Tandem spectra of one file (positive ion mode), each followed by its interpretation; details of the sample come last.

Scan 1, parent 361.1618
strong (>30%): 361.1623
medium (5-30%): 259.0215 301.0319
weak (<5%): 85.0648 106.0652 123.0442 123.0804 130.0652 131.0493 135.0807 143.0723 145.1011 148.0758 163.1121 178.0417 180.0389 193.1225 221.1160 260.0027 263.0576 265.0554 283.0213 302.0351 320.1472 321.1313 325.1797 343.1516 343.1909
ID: The ion is C18H26NaO6+. This scan alone may not settle the call. It comes off at 3.3 min.

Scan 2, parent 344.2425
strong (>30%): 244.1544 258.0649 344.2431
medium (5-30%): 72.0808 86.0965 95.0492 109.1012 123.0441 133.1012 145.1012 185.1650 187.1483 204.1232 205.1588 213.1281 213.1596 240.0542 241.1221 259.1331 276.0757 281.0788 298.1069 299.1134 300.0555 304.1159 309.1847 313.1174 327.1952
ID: Tentative composition C18H34NO5+. This scan alone may not settle the call. It comes off at 3.2 min.

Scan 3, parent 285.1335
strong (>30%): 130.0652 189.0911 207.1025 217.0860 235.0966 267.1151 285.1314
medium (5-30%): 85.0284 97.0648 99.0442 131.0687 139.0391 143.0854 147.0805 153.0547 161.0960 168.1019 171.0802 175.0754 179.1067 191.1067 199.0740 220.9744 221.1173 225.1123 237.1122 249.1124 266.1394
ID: Candidate ion formulas, none certain: C14H21O6+ (78% of fragment height). Neutral losses: 2 H2O to 249.1124, C2H4O2 to 225.1123, CH2O2 + H2O to 221.1173. By mass alone: 153.0547 C8H9O3+, 139.0391 C7H7O3+, 130.0652 C9H8N+, 99.0442 C5H7O2+, 97.0648 C6H9O+, 85.0284 C4H5O2+. Possible markers: 130.0652 (indole methylene). It comes off at 3.2 min.

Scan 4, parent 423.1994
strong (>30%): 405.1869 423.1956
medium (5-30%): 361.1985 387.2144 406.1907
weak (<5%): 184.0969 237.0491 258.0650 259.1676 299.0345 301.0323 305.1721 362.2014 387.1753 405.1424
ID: Unassigned. It comes off at 3.3 min.

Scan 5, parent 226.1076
strong (>30%): 150.0914 [C9H12NO+] 226.1074 [C11H16NO4+ (precursor)]
medium (5-30%): 101.0598 [C5H9O2+] 126.0550 [C6H8NO2+] 168.1019 [C9H14NO2+] 179.1067 180.1005 181.1220 190.0859 [C11H12NO2+] 191.1066 197.0597 207.1008 208.0961 [C11H14NO3+] 209.1173
weak (<5%): 55.0546 83.0492 95.0856 97.0649 113.0598 135.0441 151.0949 162.0906 163.0730 165.0894 165.1025 177.0910 184.0964 189.0909
ID: Likely formula C11H15NO4 ([M+H]+, ion C11H16NO4+). Confidence 0.78. It comes off at 3.1 min.
Structure candidates for C11H15NO4 [M+H]+, most likely first: O=C(O)CCCCn1cccc1C(=O)CO (in silico) 0.15; something else 0.85

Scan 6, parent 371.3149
strong (>30%): 101.0598 [C5H9O2+] 111.0441 [C6H7O2+] 129.0547 [C6H9O3+] 147.0652 [C6H11O4+]
medium (5-30%): 55.0546 [C4H7+] 57.0702 [C4H9+] 71.0856 [C5H11+] 74.0964 81.0700 [C6H9+] 84.0808 86.0964 123.1168 [C9H15+] 128.1069 143.0942 202.1077 207.0787 208.0800 216.1230 217.0862 246.1339 247.0966 249.0397 250.1546 258.0648 265.1601 295.0813 297.0393 323.0757
ID: Tentative composition C22H43O4+. Confidence 0.88. It comes off at 3.3 min.

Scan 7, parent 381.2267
strong (>30%): 109.1012 [C8H13+] 123.0441 [C7H7O2+] 145.1013 [C11H13+] 187.1473 [C14H19+] 213.1274 221.1157 231.1381 [C15H19O2+] 249.1480 [C15H21O3+] 259.1330 287.0164 309.1846 [C21H25O2+] 327.1955 [C21H27O3+] 345.2057 [C21H29O4+] 363.2167 [C21H31O5+] 381.2277 [C21H33O6+ (precursor)]
medium (5-30%): 95.0492 [C6H7O+] 107.0855 [C8H11+] 119.0855 [C9H11+] 121.1012 125.0961 [C8H13O+] 133.1012 [C10H13+] 134.0601 140.0708 141.0547 [C7H9O3+] 205.1588 [C14H21O+] 241.1225 286.0224 328.1988
ID: Likely formula C21H32O6 ([M+H]+, ion C21H33O6+). Confidence 0.89. It comes off at 3.1 min.

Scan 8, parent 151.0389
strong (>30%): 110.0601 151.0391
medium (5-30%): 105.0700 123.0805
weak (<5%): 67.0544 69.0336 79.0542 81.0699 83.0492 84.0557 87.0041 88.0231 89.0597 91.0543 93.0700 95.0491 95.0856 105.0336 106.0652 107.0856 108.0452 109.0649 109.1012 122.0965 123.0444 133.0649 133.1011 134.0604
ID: The ion is C8H7O3+. This scan alone may not settle the call. It comes off at 3.1 min.

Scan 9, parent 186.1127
strong (>30%): 57.0702 [C4H9+] 81.0699 [C6H9+] 85.0284 [C4H5O2+] 102.0550 [C4H8NO2+] 102.0914 [C5H12NO+] 121.1012
medium (5-30%): 67.0544 [C5H7+] 79.0543 [C6H7+] 82.0733 85.0648 [C5H9O+] 93.0699 [C7H9+] 95.0855 [C7H11+] 122.1045 123.0804 [C8H11O+] 123.1168 125.0597 [C7H9O2+] 131.0856 139.1118 149.0962 167.1068 168.0680 168.1113 169.0723
weak (<5%): 103.0946 107.0855 145.0649 146.0599 159.0805
ID: Likely formula C9H15NO3 ([M+H]+, ion C9H16NO3+). Confidence 0.82. It comes off at 3.1 min.
Structure candidates for C9H15NO3 [M+H]+, most likely first: CC(=O)CC(=O)NC(=O)CC(C)C (in silico) 0.07; 2-methyl-N-(3-oxobutanoyl)butanamide, CCC(C)C(=O)NC(=O)CC(C)=O 0.06; N-(3-oxobutanoyl)pentanamide, CCCCC(=O)NC(=O)CC(C)=O 0.04; something else 0.83

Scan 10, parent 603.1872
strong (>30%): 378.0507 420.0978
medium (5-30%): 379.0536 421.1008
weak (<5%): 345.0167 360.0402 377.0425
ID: Tentative composition C28H34NaO13+. The selected precursor is its M+2 isotope peak. Confidence 0.51. It comes off at 3.2 min.

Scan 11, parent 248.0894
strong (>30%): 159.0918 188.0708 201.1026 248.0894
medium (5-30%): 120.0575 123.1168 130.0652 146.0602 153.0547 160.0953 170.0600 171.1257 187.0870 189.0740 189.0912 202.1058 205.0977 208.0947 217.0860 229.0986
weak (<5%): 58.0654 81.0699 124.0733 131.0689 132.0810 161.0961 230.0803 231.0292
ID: Tentative composition C11H15NNaO4+. This scan alone may not settle the call. It comes off at 3.1 min.

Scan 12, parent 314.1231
strong (>30%): 120.0808 [C8H10N+] 283.1077
medium (5-30%): 81.0336 [C5H5O+] 121.0842 132.0445 [C8H6NO+] 150.0550 [C8H8NO2+] 156.1384 166.0863 [C9H12NO2+] 314.1250 [C14H20NO7+ (precursor)]
weak (<5%): 120.0444 149.0597 200.0709 218.0813 [C12H12NO3+] 236.0920 239.0815 254.1024 296.1137
ID: Likely formula C14H19NO7 ([M+H]+, ion C14H20NO7+). Confidence 0.78. It comes off at 3.1 min.
Structure candidates for C14H19NO7 [M+H]+, most likely first: O=C(O)C(Cc1ccccc1)NC(=O)C(O)C(O)C(O)CO (in silico) 0.18; something else 0.82

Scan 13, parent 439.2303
strong (>30%): 439.2312 [C21H36NaO8+ (precursor)]
medium (5-30%): 421.2203 [C21H34NaO7+]
weak (<5%): 136.0595 147.0417 151.0703 153.0860 163.0728 [C8H12NaO2+] 165.0861 183.0963 184.0734 184.0943 195.0995 [C9H16NaO3+] 211.1060 225.1091 [C10H18NaO4+] 229.0970 231.0650 235.0599 [C12H11O5+] 239.1244 258.0647 259.0593 263.1616 [C14H24NaO3+] 305.1722 [C16H26NaO4+] 321.1676 [C16H26NaO5+] 335.1827 [C17H28NaO5+] 399.0482 407.2074 420.2096 422.2245
ID: Tentative composition C21H36NaO8+. Confidence 0.83. It comes off at 3.3 min.

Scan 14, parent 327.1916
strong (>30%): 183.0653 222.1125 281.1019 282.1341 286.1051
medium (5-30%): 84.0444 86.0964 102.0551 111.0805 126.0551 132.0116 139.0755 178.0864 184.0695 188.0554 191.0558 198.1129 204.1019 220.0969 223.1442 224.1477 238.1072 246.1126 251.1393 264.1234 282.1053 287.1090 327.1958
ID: Neutral losses: C2H7N to 282.1341. By mass alone: 139.0755 C8H11O2+, 126.0551 C6H8NO2+, 111.0805 C7H11O+, 102.0551 C4H8NO2+, 86.0964 C5H12N+, 84.0444 C4H6NO+. It comes off at 3.2 min.

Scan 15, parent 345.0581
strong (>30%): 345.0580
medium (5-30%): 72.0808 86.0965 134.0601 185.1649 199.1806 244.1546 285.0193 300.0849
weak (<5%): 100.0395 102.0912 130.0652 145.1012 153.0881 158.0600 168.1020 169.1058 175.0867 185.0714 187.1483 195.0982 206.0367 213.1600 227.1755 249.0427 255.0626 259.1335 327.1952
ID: By mass alone: 168.1020 C9H14NO2+, 130.0652 C9H8N+, 102.0912 C5H12NO+, 100.0395 C4H6NO2+, 86.0965 C5H12N+, 72.0808 C4H10N+. Possible markers: 130.0652 (indole methylene), 86.0965 (leucine or isoleucine immonium). It comes off at 3.1 min.

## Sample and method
Source: Alternaria
Mass spectrometer: Q Exactive
Preparation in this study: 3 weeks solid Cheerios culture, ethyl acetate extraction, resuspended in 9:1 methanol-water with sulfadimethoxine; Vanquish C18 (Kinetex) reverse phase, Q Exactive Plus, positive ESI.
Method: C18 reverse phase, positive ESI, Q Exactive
Extract: ethyl acetate
Material: fungal culture extract
Time: 3 weeks
Title: Chemical and Genetic Fungal Diversity
Tags: LCMS, ALTERNARIA
